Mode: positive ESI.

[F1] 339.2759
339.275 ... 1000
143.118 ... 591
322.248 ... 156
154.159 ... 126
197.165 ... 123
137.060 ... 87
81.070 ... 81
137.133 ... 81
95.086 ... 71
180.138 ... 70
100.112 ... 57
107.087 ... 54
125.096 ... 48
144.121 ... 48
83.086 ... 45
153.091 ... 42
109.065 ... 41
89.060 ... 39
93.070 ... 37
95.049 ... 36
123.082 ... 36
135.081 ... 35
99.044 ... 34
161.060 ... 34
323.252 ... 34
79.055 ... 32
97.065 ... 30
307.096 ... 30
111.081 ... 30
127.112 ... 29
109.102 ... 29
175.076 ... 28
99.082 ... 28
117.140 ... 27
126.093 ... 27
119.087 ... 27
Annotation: Likely formula C18H34N4O2 ([M+H]+, ion C18H35N4O2+). Estimated probability 0.82. Retention time: 228 s.
Peak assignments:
- 79.055 C6H7+
- 81.070 C6H9+
- 83.086 C6H11+
- 93.070 C7H9+
- 95.049 C6H7O+
- 95.086 C7H11+
- 97.065 C6H9O+
- 99.044 C5H7O2+
- 100.112 C6H14N+
- 109.065 C7H9O+
- 109.102 C8H13+
- 111.081 C7H11O+
- 125.096 C8H13O+
- 127.112 C8H15O+
- 135.081 C9H11O+
- 137.060 C8H9O2+
- 137.133 C10H17+
- 143.118 C7H15N2O+ (C11H20N2O lost)
- 153.091 C9H13O2+ (C9H22N4 lost)
- 154.159 C10H20N+ (C8H15N3O2 lost)
- 161.060 C10H9O2+ (C8H26N4 lost)
- 175.076 C11H11O2+ (C7H24N4 lost)
- 180.138 C11H18NO+ (C7H17N3O lost)
- 197.165 C11H21N2O+ (C7H14N2O lost)
- 322.248 C18H32N3O2+ (NH3 lost)
- 339.275 precursor
Chance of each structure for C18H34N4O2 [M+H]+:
- CC1(C)CC(N=C=O)CC(C)(CNC(=O)NCCCCCCN)C1 (in silico) (20%)
- other (80%)

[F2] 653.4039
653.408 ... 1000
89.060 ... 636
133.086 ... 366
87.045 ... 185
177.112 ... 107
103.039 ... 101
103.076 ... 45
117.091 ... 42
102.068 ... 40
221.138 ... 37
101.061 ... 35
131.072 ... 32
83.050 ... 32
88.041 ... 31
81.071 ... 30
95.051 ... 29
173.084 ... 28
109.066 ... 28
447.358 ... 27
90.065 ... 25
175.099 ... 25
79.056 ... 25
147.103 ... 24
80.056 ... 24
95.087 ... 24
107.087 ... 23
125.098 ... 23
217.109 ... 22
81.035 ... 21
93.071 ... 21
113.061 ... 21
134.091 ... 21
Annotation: Small ions: 117.091 C6H13O2+, 103.076 C5H11O2+, 103.039 C4H7O3+, 89.060 C4H9O2+, 87.045 C4H7O2+. No confident formula. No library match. Retention time: 233 s.

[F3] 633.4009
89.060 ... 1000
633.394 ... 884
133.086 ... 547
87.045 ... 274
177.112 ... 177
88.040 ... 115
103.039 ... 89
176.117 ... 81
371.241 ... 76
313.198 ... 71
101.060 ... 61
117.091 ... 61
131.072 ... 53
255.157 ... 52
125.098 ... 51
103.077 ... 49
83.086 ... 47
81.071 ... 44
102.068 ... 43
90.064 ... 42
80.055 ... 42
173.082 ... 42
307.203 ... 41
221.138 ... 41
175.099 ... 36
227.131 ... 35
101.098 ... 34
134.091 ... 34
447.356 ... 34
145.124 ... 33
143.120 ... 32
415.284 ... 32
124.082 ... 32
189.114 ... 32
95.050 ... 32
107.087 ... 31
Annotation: Small ions: 117.091 C6H13O2+, 103.039 C4H7O3+, 101.060 C5H9O2+, 89.060 C4H9O2+, 88.040 C3H6NO2+, 87.045 C4H7O2+. No confident formula. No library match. Retention time: 242 s.

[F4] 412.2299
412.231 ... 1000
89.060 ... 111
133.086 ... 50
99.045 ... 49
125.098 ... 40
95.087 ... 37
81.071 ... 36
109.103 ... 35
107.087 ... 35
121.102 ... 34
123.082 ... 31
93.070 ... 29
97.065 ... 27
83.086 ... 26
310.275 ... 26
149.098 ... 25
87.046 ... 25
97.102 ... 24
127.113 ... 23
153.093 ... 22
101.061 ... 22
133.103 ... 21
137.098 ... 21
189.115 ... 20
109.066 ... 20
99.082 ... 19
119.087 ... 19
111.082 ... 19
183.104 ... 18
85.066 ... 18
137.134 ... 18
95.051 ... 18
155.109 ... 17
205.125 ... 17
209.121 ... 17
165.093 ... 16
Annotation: Small ions: 121.102 C9H13+, 99.045 C5H7O2+, 97.102 C7H13+, 97.065 C6H9O+, 93.070 C7H9+, 89.060 C4H9O2+, 83.086 C6H11+, 81.071 C6H9+. Candidate ion formulas, none certain: C19H33F3NO5+ (score 0.11, explains 67%). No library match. Retention time: 248 s.

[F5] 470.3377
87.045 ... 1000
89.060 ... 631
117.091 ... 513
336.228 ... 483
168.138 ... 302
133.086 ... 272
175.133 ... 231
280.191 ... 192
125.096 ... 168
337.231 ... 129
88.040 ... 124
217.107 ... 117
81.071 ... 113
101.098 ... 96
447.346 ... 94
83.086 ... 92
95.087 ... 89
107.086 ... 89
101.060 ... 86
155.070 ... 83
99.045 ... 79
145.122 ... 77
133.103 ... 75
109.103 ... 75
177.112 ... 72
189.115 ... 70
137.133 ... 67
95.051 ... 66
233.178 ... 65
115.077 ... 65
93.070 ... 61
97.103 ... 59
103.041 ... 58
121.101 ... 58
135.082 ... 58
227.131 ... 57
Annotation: Small ions: 137.133 C10H17+, 125.096 C8H13O+, 121.101 C9H13+, 117.091 C6H13O2+, 107.086 C8H11+, 101.060 C5H9O2+, 99.045 C5H7O2+, 93.070 C7H9+, 89.060 C4H9O2+, 88.040 C3H6NO2+, 87.045 C4H7O2+, 83.086 C6H11+, 81.071 C6H9+. No confident formula. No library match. Retention time: 257 s.

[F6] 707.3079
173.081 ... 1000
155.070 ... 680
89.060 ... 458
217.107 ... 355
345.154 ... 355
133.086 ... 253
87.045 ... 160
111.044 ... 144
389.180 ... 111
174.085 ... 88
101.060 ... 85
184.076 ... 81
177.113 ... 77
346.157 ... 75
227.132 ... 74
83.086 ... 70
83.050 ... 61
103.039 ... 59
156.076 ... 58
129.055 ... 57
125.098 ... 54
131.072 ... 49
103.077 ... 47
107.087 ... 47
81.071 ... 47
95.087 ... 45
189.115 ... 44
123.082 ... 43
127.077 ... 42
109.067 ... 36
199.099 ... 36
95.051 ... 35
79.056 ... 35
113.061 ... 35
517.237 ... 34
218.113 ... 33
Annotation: Small ions: 129.055 C6H9O3+, 111.044 C6H7O2+, 103.039 C4H7O3+, 101.060 C5H9O2+, 89.060 C4H9O2+, 87.045 C4H7O2+, 83.086 C6H11+, 83.050 C5H7O+. Candidate ion formulas, none certain: C27H51N2O19+ (score 0.24, explains 93%). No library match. Retention time: 259 s.

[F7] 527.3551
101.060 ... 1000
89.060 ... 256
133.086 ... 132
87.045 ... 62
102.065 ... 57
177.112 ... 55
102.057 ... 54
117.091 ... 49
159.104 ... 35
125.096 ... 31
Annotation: Small ions: 101.060 C5H9O2+, 89.060 C4H9O2+, 87.045 C4H7O2+. No confident formula. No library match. Retention time: 267 s.

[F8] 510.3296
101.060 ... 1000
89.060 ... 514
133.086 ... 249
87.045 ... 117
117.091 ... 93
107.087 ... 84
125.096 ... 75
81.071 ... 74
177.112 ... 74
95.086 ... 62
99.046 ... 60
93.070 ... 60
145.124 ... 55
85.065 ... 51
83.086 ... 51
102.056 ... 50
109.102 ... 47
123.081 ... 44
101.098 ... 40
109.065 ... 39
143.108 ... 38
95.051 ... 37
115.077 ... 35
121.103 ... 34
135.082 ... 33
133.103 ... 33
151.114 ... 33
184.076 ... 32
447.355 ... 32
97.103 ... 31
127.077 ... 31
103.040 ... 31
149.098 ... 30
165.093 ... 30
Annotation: Tentative composition C25H44N5O6+. The call may need more than this one scan. Estimated probability 0.57. Retention time: 267 s.
Peak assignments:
- 81.071 C6H9+
- 83.086 C6H11+
- 85.065 C5H9O+
- 87.045 C4H7O2+
- 93.070 C7H9+
- 95.086 C7H11+
- 101.060 C5H9O2+
- 109.102 C8H13+
- 117.091 C6H13O2+
- 123.081 C8H11O+
- 125.096 C8H13O+

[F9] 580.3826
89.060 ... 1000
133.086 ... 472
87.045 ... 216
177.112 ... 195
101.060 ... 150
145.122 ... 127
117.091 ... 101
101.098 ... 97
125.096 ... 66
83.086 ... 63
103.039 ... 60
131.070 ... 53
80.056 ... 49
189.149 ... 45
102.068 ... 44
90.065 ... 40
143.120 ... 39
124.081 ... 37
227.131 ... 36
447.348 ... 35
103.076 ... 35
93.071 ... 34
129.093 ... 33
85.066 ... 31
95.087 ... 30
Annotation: Small ions: 125.096 C8H13O+, 117.091 C6H13O2+, 103.039 C4H7O3+, 101.060 C5H9O2+, 89.060 C4H9O2+, 87.045 C4H7O2+, 83.086 C6H11+. Candidate ion formulas, none certain: C32H54NO8+ (score 0.31, explains 83%). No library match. Retention time: 267 s.

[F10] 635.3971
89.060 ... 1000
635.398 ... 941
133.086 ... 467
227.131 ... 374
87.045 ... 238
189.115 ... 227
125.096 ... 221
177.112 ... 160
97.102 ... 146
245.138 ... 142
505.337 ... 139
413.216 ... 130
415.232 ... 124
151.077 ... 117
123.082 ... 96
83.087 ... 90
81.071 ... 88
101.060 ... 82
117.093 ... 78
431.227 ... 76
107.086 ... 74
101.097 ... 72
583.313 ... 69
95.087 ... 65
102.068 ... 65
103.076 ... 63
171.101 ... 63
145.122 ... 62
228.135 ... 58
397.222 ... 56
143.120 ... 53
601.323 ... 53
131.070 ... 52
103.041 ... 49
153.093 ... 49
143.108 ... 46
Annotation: Small ions: 131.070 C6H11O3+, 125.096 C8H13O+, 107.086 C8H11+, 103.076 C5H11O2+, 101.097 C6H13O+, 101.060 C5H9O2+, 97.102 C7H13+, 89.060 C4H9O2+, 87.045 C4H7O2+, 81.071 C6H9+. No confident formula. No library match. Retention time: 268 s.

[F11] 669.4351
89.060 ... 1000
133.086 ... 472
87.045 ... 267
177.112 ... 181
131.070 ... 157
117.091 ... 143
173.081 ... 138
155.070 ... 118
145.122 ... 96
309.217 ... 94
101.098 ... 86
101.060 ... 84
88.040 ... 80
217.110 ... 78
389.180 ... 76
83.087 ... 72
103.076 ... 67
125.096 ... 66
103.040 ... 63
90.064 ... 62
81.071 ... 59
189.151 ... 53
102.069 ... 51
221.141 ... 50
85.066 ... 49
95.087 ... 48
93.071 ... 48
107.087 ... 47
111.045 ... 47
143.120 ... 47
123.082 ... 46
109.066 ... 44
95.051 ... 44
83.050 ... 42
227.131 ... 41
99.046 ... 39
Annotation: Tentative composition C40H61O8+. Estimated probability 0.60. Retention time: 268 s.
Peak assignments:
- 81.071 C6H9+
- 87.045 C4H7O2+
- 101.060 C5H9O2+
- 103.040 C4H7O3+
- 103.076 C5H11O2+
- 117.091 C6H13O2+
- 125.096 C8H13O+
- 131.070 C6H11O3+
- 145.122 C8H17O2+
- 155.070 C8H11O3+
- 173.081 C8H13O4+

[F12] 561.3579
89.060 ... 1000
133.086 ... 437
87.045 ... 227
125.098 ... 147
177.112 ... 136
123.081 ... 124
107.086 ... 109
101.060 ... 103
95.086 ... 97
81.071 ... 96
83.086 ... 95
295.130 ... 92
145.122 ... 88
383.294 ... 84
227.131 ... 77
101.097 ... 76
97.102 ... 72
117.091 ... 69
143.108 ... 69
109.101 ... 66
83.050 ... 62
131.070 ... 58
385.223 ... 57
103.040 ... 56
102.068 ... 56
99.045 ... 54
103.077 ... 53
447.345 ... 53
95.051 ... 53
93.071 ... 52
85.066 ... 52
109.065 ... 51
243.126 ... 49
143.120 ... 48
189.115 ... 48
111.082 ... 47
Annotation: Small ions: 123.081 C8H11O+, 117.091 C6H13O2+, 109.101 C8H13+, 109.065 C7H9O+, 107.086 C8H11+, 103.040 C4H7O3+, 101.097 C6H13O+, 101.060 C5H9O2+, 99.045 C5H7O2+, 97.102 C7H13+, 95.086 C7H11+, 93.071 C7H9+, 89.060 C4H9O2+, 87.045 C4H7O2+, 85.066 C5H9O+, 83.086 C6H11+, 83.050 C5H7O+, 81.071 C6H9+. No confident formula. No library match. Retention time: 274 s.

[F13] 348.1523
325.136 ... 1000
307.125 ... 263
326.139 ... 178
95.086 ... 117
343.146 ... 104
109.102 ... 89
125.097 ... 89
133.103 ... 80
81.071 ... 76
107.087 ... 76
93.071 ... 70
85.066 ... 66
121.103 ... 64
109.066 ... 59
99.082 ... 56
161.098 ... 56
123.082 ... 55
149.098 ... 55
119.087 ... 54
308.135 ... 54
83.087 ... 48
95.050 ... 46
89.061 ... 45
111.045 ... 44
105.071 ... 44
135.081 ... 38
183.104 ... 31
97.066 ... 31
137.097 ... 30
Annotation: Small ions: 125.097 C8H13O+, 109.102 C8H13+, 95.086 C7H11+. No confident formula. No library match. Retention time: 278 s.

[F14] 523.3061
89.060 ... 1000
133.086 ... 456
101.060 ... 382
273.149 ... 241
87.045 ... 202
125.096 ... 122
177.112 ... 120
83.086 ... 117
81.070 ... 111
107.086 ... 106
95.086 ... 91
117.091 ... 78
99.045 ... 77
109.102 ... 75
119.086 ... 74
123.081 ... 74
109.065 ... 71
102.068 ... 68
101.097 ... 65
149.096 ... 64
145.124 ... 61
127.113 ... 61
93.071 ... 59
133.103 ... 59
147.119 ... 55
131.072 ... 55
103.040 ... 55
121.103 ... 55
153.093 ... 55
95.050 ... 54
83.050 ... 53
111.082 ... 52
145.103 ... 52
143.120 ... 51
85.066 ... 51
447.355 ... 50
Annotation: Small ions: 123.081 C8H11O+, 119.086 C9H11+, 117.091 C6H13O2+, 109.102 C8H13+, 109.065 C7H9O+, 107.086 C8H11+, 101.097 C6H13O+, 101.060 C5H9O2+, 99.045 C5H7O2+, 95.086 C7H11+, 89.060 C4H9O2+, 87.045 C4H7O2+, 83.086 C6H11+, 81.070 C6H9+. No confident formula. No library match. Retention time: 278 s.

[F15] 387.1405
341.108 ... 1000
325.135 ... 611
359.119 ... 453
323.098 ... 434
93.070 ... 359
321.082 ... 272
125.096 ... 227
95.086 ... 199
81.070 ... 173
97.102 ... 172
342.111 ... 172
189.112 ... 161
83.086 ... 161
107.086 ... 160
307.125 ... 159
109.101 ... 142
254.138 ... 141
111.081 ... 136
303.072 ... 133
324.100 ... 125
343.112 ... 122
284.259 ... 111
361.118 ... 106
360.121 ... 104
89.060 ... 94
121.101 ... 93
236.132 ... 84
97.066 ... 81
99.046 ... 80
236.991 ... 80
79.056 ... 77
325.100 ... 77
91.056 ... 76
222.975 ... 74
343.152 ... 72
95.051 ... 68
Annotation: Small ions: 121.101 C9H13+, 111.081 C7H11O+, 109.101 C8H13+, 107.086 C8H11+, 97.102 C7H13+, 95.086 C7H11+, 93.070 C7H9+, 89.060 C4H9O2+, 83.086 C6H11+, 81.070 C6H9+. No confident formula. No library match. Retention time: 279 s.

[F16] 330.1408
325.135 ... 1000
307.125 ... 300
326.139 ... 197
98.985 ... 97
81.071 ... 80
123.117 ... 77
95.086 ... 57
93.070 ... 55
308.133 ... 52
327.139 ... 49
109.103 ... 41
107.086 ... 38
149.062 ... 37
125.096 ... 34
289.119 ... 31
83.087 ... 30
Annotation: Small ions: 123.117 C9H15+, 95.086 C7H11+, 93.070 C7H9+, 81.071 C6H9+. No confident formula. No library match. Retention time: 279 s.

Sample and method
Listed for the study as a whole: Homo sapiens, environmental samples
MS platform: Orbitrap (Q-Exactive)
Study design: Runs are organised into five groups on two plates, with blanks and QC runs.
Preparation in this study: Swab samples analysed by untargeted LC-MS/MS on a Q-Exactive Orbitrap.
Material: swab
